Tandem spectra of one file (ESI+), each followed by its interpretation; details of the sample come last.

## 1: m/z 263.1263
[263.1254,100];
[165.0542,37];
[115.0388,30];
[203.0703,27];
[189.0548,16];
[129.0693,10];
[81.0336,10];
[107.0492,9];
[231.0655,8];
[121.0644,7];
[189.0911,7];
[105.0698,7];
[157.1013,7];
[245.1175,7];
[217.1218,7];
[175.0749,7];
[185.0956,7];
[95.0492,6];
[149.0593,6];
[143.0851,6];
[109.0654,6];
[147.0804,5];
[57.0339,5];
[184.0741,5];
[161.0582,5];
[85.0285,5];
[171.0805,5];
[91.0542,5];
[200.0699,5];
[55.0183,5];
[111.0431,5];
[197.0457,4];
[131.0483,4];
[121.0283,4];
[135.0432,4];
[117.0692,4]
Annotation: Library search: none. Formula candidates: C15H19O4+, score 0.88. Precursor loses CH2O2 to 217.1218, C6H10O4 to 117.0692. Small ions: 157.1013 C12H13+, 129.0693 C10H9+, 121.0644 C8H9O+, 115.0388 C5H7O3+, 107.0492 C7H7O+, 105.0698 C8H9+, 95.0492 C6H7O+, 81.0336 C5H5O+. RT = 3.1 min

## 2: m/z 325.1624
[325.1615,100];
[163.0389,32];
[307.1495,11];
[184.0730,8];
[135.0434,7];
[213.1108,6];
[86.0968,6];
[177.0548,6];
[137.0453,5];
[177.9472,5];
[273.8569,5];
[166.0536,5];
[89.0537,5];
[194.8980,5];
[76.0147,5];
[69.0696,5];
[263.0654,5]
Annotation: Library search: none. No formula scored well. Small ions: 137.0453 C5H5N4O+, 86.0968 C5H12N+, 69.0696 C5H9+. RT = 3.1 min

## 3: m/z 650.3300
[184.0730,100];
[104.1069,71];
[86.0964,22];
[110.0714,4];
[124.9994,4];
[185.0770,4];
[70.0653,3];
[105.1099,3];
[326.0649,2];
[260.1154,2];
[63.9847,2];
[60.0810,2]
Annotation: Ion formula probably C30H53NO12P+. Estimated probability 0.81. RT = 3.1 min

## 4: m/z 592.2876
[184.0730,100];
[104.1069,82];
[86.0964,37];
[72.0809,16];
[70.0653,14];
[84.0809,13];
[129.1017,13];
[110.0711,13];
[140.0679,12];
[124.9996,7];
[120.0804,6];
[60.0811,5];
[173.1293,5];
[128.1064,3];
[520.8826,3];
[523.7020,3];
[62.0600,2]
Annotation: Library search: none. No formula scored well. Small ions: 129.1017 C6H13N2O+, 120.0804 C8H10N+, 110.0711 C5H8N3+, 104.1069 C5H14NO+, 86.0964 C5H12N+, 84.0809 C5H10N+, 72.0809 C4H10N+, 70.0653 C4H8N+. Often a marker: 104.1069 (choline); isomers are possible. RT = 3.1 min

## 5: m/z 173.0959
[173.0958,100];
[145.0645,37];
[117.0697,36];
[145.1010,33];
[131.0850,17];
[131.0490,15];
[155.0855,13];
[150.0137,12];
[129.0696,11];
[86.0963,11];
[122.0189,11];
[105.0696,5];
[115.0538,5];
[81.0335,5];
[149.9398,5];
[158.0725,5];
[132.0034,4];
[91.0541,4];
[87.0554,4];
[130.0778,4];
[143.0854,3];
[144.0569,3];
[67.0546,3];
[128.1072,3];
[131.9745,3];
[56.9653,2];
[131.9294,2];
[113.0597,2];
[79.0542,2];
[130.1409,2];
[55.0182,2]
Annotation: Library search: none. No formula scored well. Precursor loses CO to 145.1010, C2H4 to 145.0645, C2H2O to 131.0850, C3H6 to 131.0490. Small ions: 155.0855 C12H11+, 145.1010 C11H13+, 131.0850 C10H11+, 129.0696 C10H9+, 117.0697 C9H9+, 115.0538 C9H7+, 105.0696 C8H9+, 81.0335 C5H5O+. RT = 3.1 min

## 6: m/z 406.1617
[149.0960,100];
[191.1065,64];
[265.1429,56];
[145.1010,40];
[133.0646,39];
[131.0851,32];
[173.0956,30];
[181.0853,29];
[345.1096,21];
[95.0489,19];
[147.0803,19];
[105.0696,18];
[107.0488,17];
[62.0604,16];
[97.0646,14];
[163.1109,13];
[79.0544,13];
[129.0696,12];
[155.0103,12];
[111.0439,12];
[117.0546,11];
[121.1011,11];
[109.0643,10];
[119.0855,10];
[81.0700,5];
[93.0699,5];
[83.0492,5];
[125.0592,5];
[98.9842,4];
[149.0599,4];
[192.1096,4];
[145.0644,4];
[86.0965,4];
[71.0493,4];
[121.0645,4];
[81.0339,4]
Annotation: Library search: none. Formula candidates: C18H29ClNO7+, score 0.14; C17H29NO8P+, score 0.14; C22H25NNaO5+, score 0.11. Precursor loses C2H8NO4P to 265.1429. Small ions: 149.0960 C10H13O+, 145.1010 C11H13+, 131.0851 C10H11+, 107.0488 C7H7O+, 105.0696 C8H9+, 97.0646 C6H9O+, 95.0489 C6H7O+, 62.0604 C2H8NO+. RT = 3.1 min

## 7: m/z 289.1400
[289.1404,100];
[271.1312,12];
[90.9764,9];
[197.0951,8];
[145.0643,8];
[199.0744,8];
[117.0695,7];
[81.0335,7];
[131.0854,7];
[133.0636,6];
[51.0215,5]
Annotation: Fragments: 197.0951 C14H13O+, 145.0643 C10H9O+, 133.0636 C9H9O+, 131.0854 C10H11+, 117.0695 C9H9+, 81.0335 C5H5O+. Ion formula probably C15H22NaO4+. Estimated probability 0.76. RT = 3.1 min

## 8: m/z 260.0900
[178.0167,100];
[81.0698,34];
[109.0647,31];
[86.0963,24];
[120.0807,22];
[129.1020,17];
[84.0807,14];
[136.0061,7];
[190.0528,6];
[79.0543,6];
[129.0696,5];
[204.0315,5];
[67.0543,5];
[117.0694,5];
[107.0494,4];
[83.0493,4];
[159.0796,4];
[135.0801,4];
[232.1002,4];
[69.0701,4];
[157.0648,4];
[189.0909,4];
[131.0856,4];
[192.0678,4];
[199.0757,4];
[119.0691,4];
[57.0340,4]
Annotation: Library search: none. No formula scored well. Small ions: 129.1020 C6H13N2O+, 129.0696 C10H9+, 120.0807 C8H10N+, 109.0647 C7H9O+, 86.0963 C5H12N+, 84.0807 C5H10N+, 81.0698 C6H9+, 79.0543 C6H7+. Often a marker: 120.0807 (phenylalanine immonium), 86.0963 (leucine or isoleucine immonium); isomers are possible. RT = 3.1 min

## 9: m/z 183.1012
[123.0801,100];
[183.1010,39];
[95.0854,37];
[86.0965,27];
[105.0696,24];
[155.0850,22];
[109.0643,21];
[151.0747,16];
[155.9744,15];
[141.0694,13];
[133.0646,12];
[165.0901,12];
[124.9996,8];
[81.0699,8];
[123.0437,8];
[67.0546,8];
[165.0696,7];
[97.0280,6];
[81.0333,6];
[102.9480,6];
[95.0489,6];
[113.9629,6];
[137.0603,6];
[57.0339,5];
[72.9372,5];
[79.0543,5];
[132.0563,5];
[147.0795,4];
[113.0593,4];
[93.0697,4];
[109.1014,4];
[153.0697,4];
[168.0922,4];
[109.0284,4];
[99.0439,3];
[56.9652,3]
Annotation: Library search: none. No formula scored well. Precursor loses H2O to 165.0901, CH4O to 151.0747, C2H4O2 to 123.0801. Small ions: 123.0801 C8H11O+, 123.0437 C7H7O2+, 109.0643 C7H9O+, 105.0696 C8H9+, 97.0280 C5H5O2+, 95.0854 C7H11+, 81.0699 C6H9+, 67.0546 C5H7+. RT = 3.2 min

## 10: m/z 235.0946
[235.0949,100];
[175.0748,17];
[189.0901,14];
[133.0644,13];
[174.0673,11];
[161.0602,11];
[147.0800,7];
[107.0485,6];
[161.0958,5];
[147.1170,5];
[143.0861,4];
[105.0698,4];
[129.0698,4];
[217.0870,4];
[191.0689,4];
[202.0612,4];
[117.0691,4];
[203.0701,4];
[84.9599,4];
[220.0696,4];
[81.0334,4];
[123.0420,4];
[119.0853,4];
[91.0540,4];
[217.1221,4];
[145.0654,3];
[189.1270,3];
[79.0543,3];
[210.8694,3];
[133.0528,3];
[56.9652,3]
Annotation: Ion formula probably C11H16NaO4+. A better scan would help confirm this. Estimated probability 0.70. RT = 3.2 min

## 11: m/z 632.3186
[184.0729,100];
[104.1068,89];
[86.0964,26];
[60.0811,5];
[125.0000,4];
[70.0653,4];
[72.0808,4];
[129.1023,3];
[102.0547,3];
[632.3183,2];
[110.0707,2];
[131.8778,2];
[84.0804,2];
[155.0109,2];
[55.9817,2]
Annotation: Ion formula probably C30H51NO11P+. This ion alone may not settle the call. Estimated probability 0.51. RT = 3.2 min

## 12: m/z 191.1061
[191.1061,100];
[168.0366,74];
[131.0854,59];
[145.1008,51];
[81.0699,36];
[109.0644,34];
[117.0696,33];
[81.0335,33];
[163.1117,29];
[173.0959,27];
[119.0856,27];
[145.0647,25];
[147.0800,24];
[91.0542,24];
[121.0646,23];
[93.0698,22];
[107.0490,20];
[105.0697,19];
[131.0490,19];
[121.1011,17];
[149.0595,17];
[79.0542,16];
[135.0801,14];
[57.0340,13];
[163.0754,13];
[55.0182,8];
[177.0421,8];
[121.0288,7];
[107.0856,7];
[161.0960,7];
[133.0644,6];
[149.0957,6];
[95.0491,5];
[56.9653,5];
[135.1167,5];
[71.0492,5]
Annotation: Ion formula C12H15O2+; adduct and structure open. Estimated probability 1.00. RT = 3.2 min

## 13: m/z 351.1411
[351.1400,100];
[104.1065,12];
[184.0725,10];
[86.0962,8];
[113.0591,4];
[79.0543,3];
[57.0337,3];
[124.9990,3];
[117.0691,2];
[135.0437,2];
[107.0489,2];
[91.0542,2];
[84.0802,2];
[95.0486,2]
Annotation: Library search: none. No formula scored well. Small ions: 117.0691 C9H9+, 113.0591 C6H9O2+, 107.0489 C7H7O+, 104.1065 C5H14NO+, 91.0542 C7H7+, 86.0962 C5H12N+, 79.0543 C6H7+, 57.0337 C3H5O+. Often a marker: 104.1065 (choline), 91.0542 (benzyl or tropylium); isomers are possible. RT = 3.2 min

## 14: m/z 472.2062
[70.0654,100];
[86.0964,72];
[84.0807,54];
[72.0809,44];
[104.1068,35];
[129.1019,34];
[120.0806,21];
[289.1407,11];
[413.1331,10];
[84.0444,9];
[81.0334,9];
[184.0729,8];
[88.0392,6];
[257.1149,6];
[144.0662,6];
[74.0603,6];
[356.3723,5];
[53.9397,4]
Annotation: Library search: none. Formula candidates: C24H30N3O7+, score 0.37. Small ions: 129.1019 C6H13N2O+, 120.0806 C8H10N+, 104.1068 C5H14NO+, 86.0964 C5H12N+, 84.0807 C5H10N+, 84.0444 C4H6NO+, 72.0809 C4H10N+, 70.0654 C4H8N+. Often a marker: 120.0806 (phenylalanine immonium), 104.1068 (choline), 84.0807 (lysine or pipecolate immonium); isomers are possible. RT = 3.2 min

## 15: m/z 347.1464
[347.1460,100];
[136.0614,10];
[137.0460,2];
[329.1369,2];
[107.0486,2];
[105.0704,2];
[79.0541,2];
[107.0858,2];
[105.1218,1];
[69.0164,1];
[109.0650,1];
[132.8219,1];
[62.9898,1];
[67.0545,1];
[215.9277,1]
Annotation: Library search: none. No formula scored well. Precursor loses H2O to 329.1369. Small ions: 136.0614 C5H6N5+, 109.0650 C7H9O+, 107.0858 C8H11+, 107.0486 C7H7O+, 79.0541 C6H7+, 67.0545 C5H7+. Often a marker: 136.0614 (protonated adenine); isomers are possible. RT = 3.2 min

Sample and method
Organism: Mus musculus
Acquired on: Q Exactive
Preparation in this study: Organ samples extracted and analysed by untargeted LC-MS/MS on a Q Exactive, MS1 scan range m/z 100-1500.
This injection: sex: female; material: heart
Title: ABX 3D Mouse Plates 22-28
